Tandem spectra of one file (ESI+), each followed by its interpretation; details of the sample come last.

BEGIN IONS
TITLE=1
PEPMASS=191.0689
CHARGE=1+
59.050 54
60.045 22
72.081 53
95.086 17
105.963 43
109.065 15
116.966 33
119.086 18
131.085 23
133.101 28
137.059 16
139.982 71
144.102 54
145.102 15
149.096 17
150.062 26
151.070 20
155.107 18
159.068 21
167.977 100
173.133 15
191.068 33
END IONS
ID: Ion formula probably C9H12NaO3+. A better scan would help confirm this. Some main peaks are unassigned, so the spectrum may be mixed. tR 1.6 min.

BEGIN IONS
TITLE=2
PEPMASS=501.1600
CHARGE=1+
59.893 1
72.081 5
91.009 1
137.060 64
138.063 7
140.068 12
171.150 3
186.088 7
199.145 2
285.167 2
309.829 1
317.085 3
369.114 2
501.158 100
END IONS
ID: Tentatively Kelampayoside A, COc1cc(OC2OC(COC3OCC(O)(CO)C3O)C(O)C(O)C2O)cc(OC)c1OC or a related isomer (C20H30O13, [M+Na]+). tR 1.6 min.
Peaks: 137.060 C8H9O2+; 501.158 precursor
Chance of each structure for C20H30O13 [M+Na]+: Kelampayoside A, COc1cc(OC2OC(COC3OCC(O)(CO)C3O)C(O)C(O)C2O)cc(OC)c1OC: 0.14; COc1cc(OC2OC(COC3OCC(O)C(O)C3O)C(O)C(O)C2O)cc(OC)c1OC: 0.04; none of these: 0.82

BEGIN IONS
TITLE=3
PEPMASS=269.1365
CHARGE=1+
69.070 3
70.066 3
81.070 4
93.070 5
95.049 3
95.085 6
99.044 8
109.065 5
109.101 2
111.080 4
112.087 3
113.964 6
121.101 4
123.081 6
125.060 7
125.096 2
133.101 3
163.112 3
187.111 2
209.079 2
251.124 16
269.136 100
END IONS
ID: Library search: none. No confident formula. By mass alone: 109.101 C8H13+, 95.085 C7H11+, 93.070 C7H9+, 81.070 C6H9+, 70.066 C4H8N+, 69.070 C5H9+. tR 1.6 min.

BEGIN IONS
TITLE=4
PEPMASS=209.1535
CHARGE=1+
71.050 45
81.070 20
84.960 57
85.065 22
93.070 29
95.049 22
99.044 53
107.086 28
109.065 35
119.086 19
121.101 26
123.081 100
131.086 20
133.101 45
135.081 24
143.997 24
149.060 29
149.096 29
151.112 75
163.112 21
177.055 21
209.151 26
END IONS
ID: Ion C13H21O2+, likely [M+H]+ of C13H20O2; structure open. tR 1.6 min.
Peaks: 71.050 C4H7O+; 81.070 C6H9+; 85.065 C5H9O+; 93.070 C7H9+; 95.049 C6H7O+; 99.044 C5H7O2+; 107.086 C8H11+; 109.065 C7H9O+; 119.086 C9H11+; 131.086 C10H11+; 135.081 C9H11O+; 149.096 C10H13O+; 151.112 C10H15O+; 163.112 C11H15O+; 209.151 precursor
Chance of each structure for C13H20O2 [M+H]+: CC(=O)C=CC12OC1(C)CCCC2(C)C: 0.10; CC(=O)C=CC1C(C)=CC(O)CC1(C)C: 0.06; none of these: 0.84

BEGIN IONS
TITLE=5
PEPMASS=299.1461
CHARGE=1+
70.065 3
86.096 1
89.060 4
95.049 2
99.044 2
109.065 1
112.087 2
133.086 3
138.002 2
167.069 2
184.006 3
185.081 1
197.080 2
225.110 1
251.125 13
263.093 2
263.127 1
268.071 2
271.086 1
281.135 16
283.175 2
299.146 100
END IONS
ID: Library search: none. No confident formula. Losses from the precursor: H2O to 281.135. By mass alone: 89.060 C4H9O2+, 86.096 C5H12N+, 70.065 C4H8N+. tR 1.6 min.

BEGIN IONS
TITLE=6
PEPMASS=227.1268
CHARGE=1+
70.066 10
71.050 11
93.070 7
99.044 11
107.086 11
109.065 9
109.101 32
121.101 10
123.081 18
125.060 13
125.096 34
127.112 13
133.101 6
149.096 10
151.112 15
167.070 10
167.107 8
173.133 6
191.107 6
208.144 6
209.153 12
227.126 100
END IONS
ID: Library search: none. No confident formula. Losses from the precursor: 2 H2O to 191.107, C2H4O2 to 167.107. By mass alone: 173.133 C13H17+, 109.101 C8H13+, 107.086 C8H11+, 93.070 C7H9+, 70.066 C4H8N+. tR 1.6 min.

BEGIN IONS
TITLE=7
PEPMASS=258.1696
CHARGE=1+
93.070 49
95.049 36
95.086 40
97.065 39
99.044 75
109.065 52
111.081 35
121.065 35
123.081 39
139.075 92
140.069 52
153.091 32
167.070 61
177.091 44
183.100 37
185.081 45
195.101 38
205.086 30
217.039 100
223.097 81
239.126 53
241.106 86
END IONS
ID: Ion formula probably C13H24NO4+. tR 1.7 min.
Peaks: 93.070 C7H9+; 95.049 C6H7O+; 95.086 C7H11+; 97.065 C6H9O+; 99.044 C5H7O2+; 109.065 C7H9O+; 111.081 C7H11O+; 121.065 C8H9O+; 139.075 C8H11O2+; 153.091 C9H13O2+; 177.091 C11H13O2+; 185.081 C9H13O4+; 195.101 C11H15O3+

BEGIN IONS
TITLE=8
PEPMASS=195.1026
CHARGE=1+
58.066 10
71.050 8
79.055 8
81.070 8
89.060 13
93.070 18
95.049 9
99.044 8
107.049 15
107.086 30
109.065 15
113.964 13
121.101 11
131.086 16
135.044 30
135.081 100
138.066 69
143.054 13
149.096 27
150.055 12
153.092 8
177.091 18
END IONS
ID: Ion C11H15O3+, likely [M+H]+ of C11H14O3; structure open. tR 1.7 min.
Peaks: 71.050 C4H7O+; 79.055 C6H7+; 81.070 C6H9+; 93.070 C7H9+; 95.049 C6H7O+; 99.044 C5H7O2+; 107.049 C7H7O+; 107.086 C8H11+; 109.065 C7H9O+; 131.086 C10H11+; 135.044 C8H7O2+; 135.081 C9H11O+; 149.096 C10H13O+; 153.092 C9H13O2+; 177.091 C11H13O2+

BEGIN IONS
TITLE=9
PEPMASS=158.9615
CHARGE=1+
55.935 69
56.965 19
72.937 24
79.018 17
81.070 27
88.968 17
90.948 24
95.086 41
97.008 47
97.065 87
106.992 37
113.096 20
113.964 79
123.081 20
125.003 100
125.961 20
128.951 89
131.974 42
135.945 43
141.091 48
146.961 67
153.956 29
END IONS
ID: Reads as inorganic or metal-containing ion. tR 1.7 min.

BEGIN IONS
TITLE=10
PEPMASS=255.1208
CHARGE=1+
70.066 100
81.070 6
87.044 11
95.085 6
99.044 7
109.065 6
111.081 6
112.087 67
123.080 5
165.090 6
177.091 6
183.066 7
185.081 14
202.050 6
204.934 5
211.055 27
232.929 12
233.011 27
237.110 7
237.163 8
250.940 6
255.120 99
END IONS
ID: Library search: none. No confident formula. By mass alone: 95.085 C7H11+, 87.044 C4H7O2+, 81.070 C6H9+, 70.066 C4H8N+. tR 1.7 min.

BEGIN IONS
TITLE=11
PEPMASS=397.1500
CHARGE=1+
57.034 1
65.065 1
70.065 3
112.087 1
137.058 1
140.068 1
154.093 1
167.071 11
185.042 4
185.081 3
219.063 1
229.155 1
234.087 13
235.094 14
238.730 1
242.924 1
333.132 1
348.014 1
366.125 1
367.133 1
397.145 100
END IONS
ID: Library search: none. No confident formula. By mass alone: 112.087 C5H10N3+, 70.065 C4H8N+. tR 1.7 min.

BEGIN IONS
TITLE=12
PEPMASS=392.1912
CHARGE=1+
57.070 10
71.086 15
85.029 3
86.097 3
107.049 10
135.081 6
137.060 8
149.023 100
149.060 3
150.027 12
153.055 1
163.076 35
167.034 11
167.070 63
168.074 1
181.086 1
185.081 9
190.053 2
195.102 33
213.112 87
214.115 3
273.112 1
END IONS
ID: Tentatively Dihydrosyringin, COc1cc(CCCO)cc(OC)c1OC1OC(CO)C(O)C(O)C1O or a related isomer (C17H26O9, [M+NH4]+). tR 1.7 min.
Peaks: 57.070 C4H9+; 71.086 C5H11+; 107.049 C7H7O+; 135.081 C9H11O+; 137.060 C8H9O2+; 149.023 C8H5O3+; 163.076 C10H11O2+; 167.034 C8H7O4+; 167.070 C9H11O3+; 185.081 C9H13O4+; 195.102 C11H15O3+; 213.112 C11H17O4+
Chance of each structure for C17H26O9 [M+NH4]+: Dihydrosyringin, COc1cc(CCCO)cc(OC)c1OC1OC(CO)C(O)C(O)C1O: 0.34; none of these: 0.66

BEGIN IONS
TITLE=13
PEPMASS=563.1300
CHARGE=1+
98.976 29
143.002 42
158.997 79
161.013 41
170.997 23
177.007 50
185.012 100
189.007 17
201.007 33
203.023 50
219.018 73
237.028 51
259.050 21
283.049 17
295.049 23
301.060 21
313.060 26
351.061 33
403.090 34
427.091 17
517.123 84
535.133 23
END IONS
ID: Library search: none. Candidate ion formulas, none certain: C19H33O15P2+ (score 0.11, explains 100%). Losses from the precursor: CO to 535.133, CH2O2 to 517.123. tR 1.7 min.

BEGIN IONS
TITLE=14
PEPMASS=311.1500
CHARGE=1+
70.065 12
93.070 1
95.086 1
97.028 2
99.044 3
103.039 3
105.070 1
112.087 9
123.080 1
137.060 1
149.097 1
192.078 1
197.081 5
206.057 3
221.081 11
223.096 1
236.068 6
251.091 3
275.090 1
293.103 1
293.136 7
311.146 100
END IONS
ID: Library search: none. No confident formula. Losses from the precursor: C6H10O5 to 149.097. By mass alone: 149.097 C10H13O+, 105.070 C8H9+, 103.039 C4H7O3+, 95.086 C7H11+, 93.070 C7H9+, 70.065 C4H8N+. tR 1.7 min.

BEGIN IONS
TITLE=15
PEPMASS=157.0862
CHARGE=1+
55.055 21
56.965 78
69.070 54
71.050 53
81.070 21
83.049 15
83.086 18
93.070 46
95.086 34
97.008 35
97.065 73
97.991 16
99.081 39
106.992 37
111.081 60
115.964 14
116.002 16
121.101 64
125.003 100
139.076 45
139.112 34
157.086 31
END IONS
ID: Ion C8H13O3+, likely [M+H]+ of C8H12O3; structure open. tR 1.7 min.
Peaks: 55.055 C4H7+; 69.070 C5H9+; 71.050 C4H7O+; 81.070 C6H9+; 83.049 C5H7O+; 83.086 C6H11+; 93.070 C7H9+; 95.086 C7H11+; 97.065 C6H9O+; 99.081 C6H11O+; 111.081 C7H11O+; 139.076 C8H11O2+; 157.086 precursor

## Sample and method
Species: Homo sapiens
Instrument: Q Exactive
Preparation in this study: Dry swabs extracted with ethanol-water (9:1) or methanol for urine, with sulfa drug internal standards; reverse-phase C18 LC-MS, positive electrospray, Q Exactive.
Method: C18 positive ESI, Q Exactive
Extract: ethanol-water (9:1)
Material: vagina
Clinical group: healthy
Dataset: Amerindians UrbanizationGradient
Accession: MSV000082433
